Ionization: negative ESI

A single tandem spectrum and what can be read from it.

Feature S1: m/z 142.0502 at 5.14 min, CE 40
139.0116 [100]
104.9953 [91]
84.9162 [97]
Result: Ion formula probably C6H8NO3-.
